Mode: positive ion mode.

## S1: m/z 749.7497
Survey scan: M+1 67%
strong (>30%): 102.1282 [C6H16N+] 264.2686 [C18H34N+]
medium (5-30%): 252.2687 [C17H34N+] 282.2793 [C18H36NO+]
weak (<5%): 85.1019 184.0735
Result: Tentative composition C48H97N2O3+. (p = 0.69). Eluted at 1492 s. Collision energy 30.

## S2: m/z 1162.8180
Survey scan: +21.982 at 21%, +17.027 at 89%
strong (>30%): 264.2685 [C18H34N+]
medium (5-30%): 252.2686 [C17H34N+] 282.2791 [C18H36NO+]
weak (<5%): 658.6497
Result: Tentatively iGb3Cer d18:1/26:1, CCCCCCCCC=CCCCCCCCCCCCCCCCC(=O)NC(COC1OC(CO)C(OC2OC(CO)C(O)C(OC3OC(CO)C(O)C(O)C3O)C2O)C(O)C1O)C(O)C=CCCCCCCCCCCCCC or a related isomer (C62H115NO18, [M+H]+). Likely class: Sphingolipids. (p = 0.53). Eluted at 1492 s. Collision energy 30.
Candidates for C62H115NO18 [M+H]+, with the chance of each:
  CCCCCCCCC=CCCCCCCCCCCCCCCCC(=O)NC(COC1OC(CO)C(OC2OC(CO)C(OC3OC(CO)C(O)C(O)C3O)C(O)C2O)C(O)C1O)C(O)C=CCCCCCCCCCCCCC 0.11
  iGb3Cer d18:1/26:1, CCCCCCCCC=CCCCCCCCCCCCCCCCC(=O)NC(COC1OC(CO)C(OC2OC(CO)C(O)C(OC3OC(CO)C(O)C(O)C3O)C2O)C(O)C1O)C(O)C=CCCCCCCCCCCCCC 0.08
  other 0.81

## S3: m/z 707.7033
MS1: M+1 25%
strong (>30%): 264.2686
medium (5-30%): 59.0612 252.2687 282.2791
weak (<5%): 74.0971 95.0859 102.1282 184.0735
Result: Candidate ion formulas, none certain: C45H91N2O3+ (score 0.36, explains 77%). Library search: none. Eluted at 1492 s. Collision energy 30.

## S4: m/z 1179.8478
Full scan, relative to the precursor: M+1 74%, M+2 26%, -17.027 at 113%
strong (>30%): 264.2686 [C18H34N+]
medium (5-30%): 252.2686 [C17H34N+] 282.2791 [C18H36NO+]
weak (<5%): 640.6383 658.6501
Result: C62H119N2O18+; most likely C62H115NO18 as [M+NH4]+. No structure assigned. Likely class: Sphingolipids. (p = 0.92). Eluted at 1492 s. Collision energy 30.
Candidates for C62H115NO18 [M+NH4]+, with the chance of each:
  iGb3Cer d18:1/26:1, CCCCCCCCC=CCCCCCCCCCCCCCCCC(=O)NC(COC1OC(CO)C(OC2OC(CO)C(O)C(OC3OC(CO)C(O)C(O)C3O)C2O)C(O)C1O)C(O)C=CCCCCCCCCCCCCC 0.14
  CCCCCCCCC=CCCCCCCCCCCCCCCCC(=O)NC(COC1OC(CO)C(OC2OC(CO)C(OC3OC(CO)C(O)C(O)C3O)C(O)C2O)C(O)C1O)C(O)C=CCCCCCCCCCCCCC 0.08
  other 0.78

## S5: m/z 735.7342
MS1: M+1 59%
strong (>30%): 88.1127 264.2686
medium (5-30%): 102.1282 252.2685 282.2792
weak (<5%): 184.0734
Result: Candidate ion formulas, none certain: C47H95N2O3+ (score 0.60, explains 84%). If right, neutral C47H94N2O3, [M+H]+. Under C47H95N2O3+: fragment formulas: 282.2792 C18H36NO+, 264.2686 C18H34N+, 252.2685 C17H34N+, 102.1282 C6H16N+, 88.1127 C5H14N+. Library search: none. Eluted at 1495 s. Collision energy 30.

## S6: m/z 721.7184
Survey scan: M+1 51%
strong (>30%): 264.2686 [C18H34N+]
medium (5-30%): 74.0972 [C4H12N+] 252.2686 [C17H34N+] 282.2793 [C18H36NO+]
weak (<5%): 184.0735
Result: Tentatively the lipid Cer 46:2;O2 (C46H89NO3, [M+NH4]+). (p = 0.52). Eluted at 1495 s. Collision energy 30.

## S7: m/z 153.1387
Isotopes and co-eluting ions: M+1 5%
strong (>30%): 153.1387 [precursor]
weak (<5%): 83.0609 [C4H7N2+ (C5H10 lost)] 93.0704 [C7H9+ (C2H8N2 lost)] 95.0496 107.0860 [C8H11+ (CH6N2 lost)] 111.0808 124.0999 135.0804
Result: Tentative composition C9H17N2+. (p = 0.83). Eluted at 1498 s. Collision energy 30.

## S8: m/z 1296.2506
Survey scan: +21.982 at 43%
strong (>30%): 264.2686 [C18H34N+]
medium (5-30%): 252.2686 [C17H34N+] 282.2792 [C18H36NO+]
Result: Tentative composition C84H163N2O6+. (p = 0.82). Eluted at 1498 s. Collision energy 30.

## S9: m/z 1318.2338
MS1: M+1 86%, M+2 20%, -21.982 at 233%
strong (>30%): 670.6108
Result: Tentative composition C84H162N2NaO6+. This ion alone may not settle the call. Much of the strong signal is not assigned to this ion. Eluted at 1498 s. Collision energy 30.

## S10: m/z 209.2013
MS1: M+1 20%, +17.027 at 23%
strong (>30%): 209.2013 [precursor]
medium (5-30%): 139.1230 [C8H15N2+ (C5H10 lost)] 149.0235
weak (<5%): 59.0499 83.0610 [C4H7N2+] 100.1126 [C6H14N+] 107.0859 [C8H11+] 110.0968 [C7H12N+ (C6H13N lost)] 111.0444 113.0599 121.1013 [C9H13+ (C4H12N2 lost)] 123.0807 125.1076 [C7H13N2+ (C6H12 lost)] 135.1168 [C10H15+ (C3H10N2 lost)] 149.0963 151.0754 153.1387 [C9H17N2+ (C4H8 lost)] 167.1066 182.1904 [C12H24N+ (HCN lost)] 191.1066
Result: Tentative composition C13H25N2+. (p = 0.87). Eluted at 1499 s. Collision energy 30.

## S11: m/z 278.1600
strong (>30%): 97.0653 [C6H9O+] 115.0757 [C6H11O2+] 222.1206
medium (5-30%): 55.0551 [C4H7+] 57.0344 [C3H5O+] 57.0707 [C4H9+] 59.0500 [C3H7O+] 60.0816 68.9535 69.0707 [C5H9+] 99.0446 [C5H7O2+] 101.0602 [C5H9O2+] 109.0652 [C7H9O+] 123.0807 [C8H11O+] 125.0599 [C7H9O2+] 143.0705 [C7H11O3+] 149.0234 [C8H5O3+] 165.0547 [C9H9O3+] 165.0911 [C10H13O2+] 166.0582 169.0861 [C9H13O3+] 221.1170
weak (<5%): 73.0655 74.0973 95.0861 111.0445 164.1072 204.1101
Result: C12H24NO6+; most likely C12H20O6 as [M+NH4]+. No structure assigned. (p = 0.80). Eluted at 1500 s. Collision energy 30.

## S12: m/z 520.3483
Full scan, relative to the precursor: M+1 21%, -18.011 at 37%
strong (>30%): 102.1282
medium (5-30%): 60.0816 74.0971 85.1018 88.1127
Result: Candidate ion formulas, none certain: C26H50NO9+ (score 0.86, explains 90%). Under C26H50NO9+: peaks explained: 102.1282 C6H16N+, 88.1127 C5H14N+, 85.1018 C6H13+, 74.0971 C4H12N+, 60.0816 C3H10N+. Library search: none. Eluted at 1500 s. Collision energy 30.

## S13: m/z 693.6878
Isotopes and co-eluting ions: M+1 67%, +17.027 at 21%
strong (>30%): 264.2686 [C18H34N+]
medium (5-30%): 102.1283 [C6H16N+] 252.2684 [C17H34N+] 282.2793 [C18H36NO+]
weak (<5%): 88.1127 [C5H14N+] 265.2716
Result: Tentatively the lipid Cer 44:2;O2 (C44H85NO3, [M+NH4]+). (p = 0.54). Eluted at 1501 s. Collision energy 30.

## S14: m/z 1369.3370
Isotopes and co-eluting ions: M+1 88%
strong (>30%): 264.2686 [C18H34N+]
medium (5-30%): 252.2685 [C17H34N+] 282.2791 [C18H36NO+] 630.6200 721.5955
weak (<5%): 612.6060
Result: Probably Cer 44:2;O2, C44H85NO3, as [2M+NH4]+. This ion alone may not settle the call. (p = 0.86). Eluted at 1501 s. Collision energy 30.

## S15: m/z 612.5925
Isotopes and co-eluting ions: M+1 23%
strong (>30%): 264.2686 [C18H34N+]
Result: Tentative composition C38H78NO4+. This scan alone may not settle the call. (p = 0.76). Eluted at 1501 s. Collision energy 30.

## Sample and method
Species: Homo sapiens
Acquired on: Thermo Q Exactive Orbitrap
Sample metadata: extract: methanol/MTBE/water lipid extraction (upper MTBE phase); strain: MiaPaCa-2; material: pancreatic cancer cells; chromatography: Reversed phase; Cadenza CD-C18 HPLC column (3.0 μm) 2.0 mm i.d. x 150 mm length (Imtakt, CD025)
Title: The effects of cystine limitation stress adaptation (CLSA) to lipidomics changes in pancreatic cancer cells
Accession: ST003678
